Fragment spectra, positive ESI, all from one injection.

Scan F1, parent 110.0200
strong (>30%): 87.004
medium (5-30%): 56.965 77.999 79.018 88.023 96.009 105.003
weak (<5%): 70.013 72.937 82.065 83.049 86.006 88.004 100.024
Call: Reads as magnesium adduct ion (MgC2H4N3O+). This scan alone may not settle the call. Estimated probability 0.89. Retention 0.1 min.

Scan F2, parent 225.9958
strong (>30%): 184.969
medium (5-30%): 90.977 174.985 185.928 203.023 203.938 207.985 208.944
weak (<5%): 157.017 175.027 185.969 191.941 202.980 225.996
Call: Likely inorganic or metal-containing ion. Estimated probability 0.80. Retention 0.1 min.

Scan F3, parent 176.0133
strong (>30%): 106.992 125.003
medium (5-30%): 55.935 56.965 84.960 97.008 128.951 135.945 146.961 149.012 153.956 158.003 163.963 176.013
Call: Reads as calcium adduct ion (CaC6H6N3O+). This scan alone may not settle the call. Estimated probability 0.81. Retention 0.2 min.

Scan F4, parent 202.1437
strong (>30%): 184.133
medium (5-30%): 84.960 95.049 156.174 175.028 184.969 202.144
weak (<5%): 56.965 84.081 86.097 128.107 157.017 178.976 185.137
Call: Precursor loses H2O to 184.133. Ion formula probably C10H20NO3+. Estimated probability 0.88. Retention 0.2 min.

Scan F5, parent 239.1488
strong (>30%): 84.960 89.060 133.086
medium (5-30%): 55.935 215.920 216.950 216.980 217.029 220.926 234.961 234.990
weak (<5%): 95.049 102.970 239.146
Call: Likely pentaethylene glycol, OCCOCCOCCOCCOCCO (C10H22O6, [M+H]+). Estimated probability 0.84. Retention 0.2 min.
Chance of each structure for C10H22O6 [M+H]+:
  pentaethylene glycol, OCCOCCOCCOCCOCCO 84%
  other 16%

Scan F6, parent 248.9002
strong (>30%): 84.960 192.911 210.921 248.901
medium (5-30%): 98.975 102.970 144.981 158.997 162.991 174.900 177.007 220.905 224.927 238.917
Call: Likely inorganic or metal-containing ion. Estimated probability 0.65. Retention 0.2 min.

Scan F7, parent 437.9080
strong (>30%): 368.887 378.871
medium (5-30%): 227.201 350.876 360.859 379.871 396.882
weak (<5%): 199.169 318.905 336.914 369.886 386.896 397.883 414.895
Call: Likely inorganic or metal-containing ion. Estimated probability 0.80. Retention 0.2 min.

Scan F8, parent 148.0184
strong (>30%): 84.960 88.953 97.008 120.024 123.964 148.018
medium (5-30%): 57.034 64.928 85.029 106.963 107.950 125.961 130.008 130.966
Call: Precursor loses H2O to 130.008, CO to 120.024. Fragments with one fitting formula: 85.029 C4H5O2+, 57.034 C3H5O+. No formula scored well. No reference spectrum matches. Retention 0.2 min.

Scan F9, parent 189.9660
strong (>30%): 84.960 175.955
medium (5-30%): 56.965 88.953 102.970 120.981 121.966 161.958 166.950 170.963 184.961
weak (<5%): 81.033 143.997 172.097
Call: Likely inorganic or metal-containing ion. Estimated probability 0.80. Retention 0.2 min.

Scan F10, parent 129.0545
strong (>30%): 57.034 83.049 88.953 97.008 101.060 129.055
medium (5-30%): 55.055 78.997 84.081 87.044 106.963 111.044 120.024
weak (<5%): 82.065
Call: Precursor loses H2O to 111.044, CO to 101.060, CH2O2 to 83.049, C2H2O3 to 55.055. Fragments with one fitting formula: 111.044 C6H7O2+, 101.060 C5H9O2+, 83.049 C5H7O+, 57.034 C3H5O+, 55.055 C4H7+. No formula scored well. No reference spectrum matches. Retention 0.2 min.

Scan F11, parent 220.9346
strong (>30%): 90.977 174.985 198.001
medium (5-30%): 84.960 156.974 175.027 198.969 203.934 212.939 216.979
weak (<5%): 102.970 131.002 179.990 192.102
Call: Likely inorganic or metal-containing ion. Estimated probability 0.80. Retention 0.2 min.

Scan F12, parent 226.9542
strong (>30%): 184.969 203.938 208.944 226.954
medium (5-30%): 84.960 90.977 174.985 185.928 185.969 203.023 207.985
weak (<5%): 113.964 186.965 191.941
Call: Likely inorganic or metal-containing ion. Estimated probability 0.80. Retention 0.2 min.

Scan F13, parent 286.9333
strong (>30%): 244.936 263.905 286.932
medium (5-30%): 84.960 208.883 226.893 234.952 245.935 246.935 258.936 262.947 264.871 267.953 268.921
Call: Likely inorganic or metal-containing ion. Estimated probability 0.80. Retention 0.2 min.

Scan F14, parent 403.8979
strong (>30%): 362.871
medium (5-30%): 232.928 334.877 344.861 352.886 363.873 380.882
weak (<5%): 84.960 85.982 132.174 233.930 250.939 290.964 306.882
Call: Likely inorganic or metal-containing ion. Estimated probability 0.80. Retention 0.2 min.

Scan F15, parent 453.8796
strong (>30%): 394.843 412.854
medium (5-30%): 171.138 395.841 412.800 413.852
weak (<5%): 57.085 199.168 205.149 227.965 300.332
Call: Likely inorganic or metal-containing ion. Estimated probability 0.80. Retention 0.2 min.

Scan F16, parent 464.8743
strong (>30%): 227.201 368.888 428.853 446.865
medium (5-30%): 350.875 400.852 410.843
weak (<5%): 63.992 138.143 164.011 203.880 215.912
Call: Likely inorganic or metal-containing ion. Estimated probability 0.80. Retention 0.2 min.

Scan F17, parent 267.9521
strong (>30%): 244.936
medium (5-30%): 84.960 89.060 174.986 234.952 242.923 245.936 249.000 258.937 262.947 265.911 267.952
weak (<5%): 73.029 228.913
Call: Likely inorganic or metal-containing ion. Estimated probability 0.80. Retention 0.2 min.

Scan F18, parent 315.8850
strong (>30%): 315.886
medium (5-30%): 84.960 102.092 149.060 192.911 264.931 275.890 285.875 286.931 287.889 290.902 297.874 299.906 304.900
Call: Likely inorganic or metal-containing ion. Estimated probability 0.80. Retention 0.2 min.

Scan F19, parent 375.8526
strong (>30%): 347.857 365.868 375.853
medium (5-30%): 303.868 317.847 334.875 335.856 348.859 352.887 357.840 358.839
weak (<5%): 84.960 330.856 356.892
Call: Likely inorganic or metal-containing ion. Estimated probability 0.80. Retention 0.2 min.

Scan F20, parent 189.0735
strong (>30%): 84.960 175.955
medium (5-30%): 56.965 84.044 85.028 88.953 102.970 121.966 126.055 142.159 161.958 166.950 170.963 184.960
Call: Fragments with one fitting formula: 84.044 C4H6NO+. No formula scored well. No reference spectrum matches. Retention 0.2 min.

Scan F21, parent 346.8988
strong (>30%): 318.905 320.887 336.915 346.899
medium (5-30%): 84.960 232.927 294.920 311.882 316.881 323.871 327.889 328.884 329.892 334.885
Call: Likely inorganic or metal-containing ion. Estimated probability 0.80. Retention 0.2 min.

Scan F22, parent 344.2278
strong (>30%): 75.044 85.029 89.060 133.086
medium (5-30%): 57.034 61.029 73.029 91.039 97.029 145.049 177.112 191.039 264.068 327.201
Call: Precursor loses NH3 to 327.201. Likely heptaethylene glycol, OCCOCCOCCOCCOCCOCCOCCO (C14H30O8, [M+NH4]+). Estimated probability 0.84. Retention 0.2 min.
Chance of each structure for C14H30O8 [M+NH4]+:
  heptaethylene glycol, OCCOCCOCCOCCOCCOCCOCCO 84%
  other 16%

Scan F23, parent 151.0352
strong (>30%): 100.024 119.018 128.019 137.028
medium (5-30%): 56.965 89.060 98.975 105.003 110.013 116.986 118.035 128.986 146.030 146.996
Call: Reads as magnesium adduct ion (MgC5H7N2O2+). This scan alone may not settle the call. Estimated probability 0.77. Retention 0.3 min.

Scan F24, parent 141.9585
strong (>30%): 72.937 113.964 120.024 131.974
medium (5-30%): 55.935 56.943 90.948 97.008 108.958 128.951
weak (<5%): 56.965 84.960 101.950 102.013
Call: Likely inorganic or metal-containing ion. Estimated probability 0.80. Retention 0.3 min.

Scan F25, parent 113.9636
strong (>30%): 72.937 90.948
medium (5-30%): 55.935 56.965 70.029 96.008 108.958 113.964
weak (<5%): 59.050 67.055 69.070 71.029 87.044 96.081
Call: Reads as iron adduct ion (FeC2H4NO+). Estimated probability 0.97. Retention 0.3 min.

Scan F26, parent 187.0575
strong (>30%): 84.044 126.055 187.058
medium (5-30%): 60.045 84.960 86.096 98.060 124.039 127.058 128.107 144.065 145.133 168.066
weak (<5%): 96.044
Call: Fragments with one fitting formula: 84.044 C4H6NO+. No formula scored well. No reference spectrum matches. Retention 0.3 min.

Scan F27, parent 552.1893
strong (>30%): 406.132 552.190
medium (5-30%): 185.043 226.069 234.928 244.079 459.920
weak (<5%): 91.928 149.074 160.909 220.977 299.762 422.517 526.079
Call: Precursor loses C6H10O4 to 406.132. [M+Na]+ of C20H35NO15; a weak lead is Glycan Le-A Trisaccharide, CC(=O)NC1C(O)OC(CO)C(OC2OC(C)C(O)C(O)C2O)C1OC1OC(CO)C(O)C(O)C1O or something close to it. Class: Organooxygen compounds. Estimated probability 0.53. Retention 0.3 min.
Chance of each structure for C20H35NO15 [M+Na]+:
  globo-H, CC(=O)NC1C(O)OC(CO)C(O)C1OC1OC(CO)C(O)C(O)C1OC1OC(C)C(O)C(O)C1O 17%
  Glycan Le-A Trisaccharide, CC(=O)NC1C(O)OC(CO)C(OC2OC(C)C(O)C(O)C2O)C1OC1OC(CO)C(O)C(O)C1O 6%
  CC(=O)NC1C(O)OC(CO)C(OC2OC(CO)C(O)C(OC3OC(C)C(O)C(O)C3O)C2O)C1O 6%
  CC(=O)NC1C(O)OC(CO)C(O)C1OC1OC(CO)C(OC2OC(C)C(O)C(O)C2O)C(O)C1O 4%
  6-deoxy-Gal-(1->3)-Gal-(1->4)-Glc-NHAc, CC(=O)NC1OC(CO)C(OC2OC(CO)C(O)C(OC3OC(C)C(O)C(O)C3O)C2O)C(O)C1O 4%
  other 63%

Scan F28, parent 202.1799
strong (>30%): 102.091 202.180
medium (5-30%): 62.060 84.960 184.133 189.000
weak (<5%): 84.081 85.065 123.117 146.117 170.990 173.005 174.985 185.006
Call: [M+H]+ of C11H23NO2; a weak lead is 4-Hydroxy-1-(2-hydroxyethyl)-2,2,6,6-tetramethylpiperidine, CC1(C)CC(O)CC(C)(C)N1CCO or something close to it. Estimated probability 0.58. Retention 0.3 min.
Chance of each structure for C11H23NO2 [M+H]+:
  4-Hydroxy-1-(2-hydroxyethyl)-2,2,6,6-tetramethylpiperidine, CC1(C)CC(O)CC(C)(C)N1CCO 46%
  1-hydroxy-2,2,6-trimethyl-6-propylpiperidin-4-ol, CCCC1(C)CC(O)CC(C)(C)N1O 9%
  1-(2-hydroxyethyl)-2,2,5,5-tetramethylpiperidin-4-ol, CC1(C)CN(CCO)C(C)(C)CC1O 7%
  1-(2-hydroxyethyl)-2,2,6,6-tetramethylpiperidin-3-ol, CC1(C)CCC(O)C(C)(C)N1CCO 4%
  1-(2-hydroxyethyl)-2,2,5,6-tetramethylpiperidin-4-ol, CC1C(O)CC(C)(C)N(CCO)C1C 4%
  other 30%

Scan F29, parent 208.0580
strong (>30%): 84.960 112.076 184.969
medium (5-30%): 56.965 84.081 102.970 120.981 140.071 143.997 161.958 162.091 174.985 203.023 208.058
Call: Ion formula C8H11NNaO4+; adduct and structure open. This ion alone may not settle the call. Some main peaks are unassigned, so the spectrum may be mixed. Retention 0.3 min.

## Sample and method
Mass spectrometer: Q Exactive
Study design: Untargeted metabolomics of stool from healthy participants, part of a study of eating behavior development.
Method: C18 RP-UHPLC, Q Exactive, positive mode
Run type: blank
Dataset: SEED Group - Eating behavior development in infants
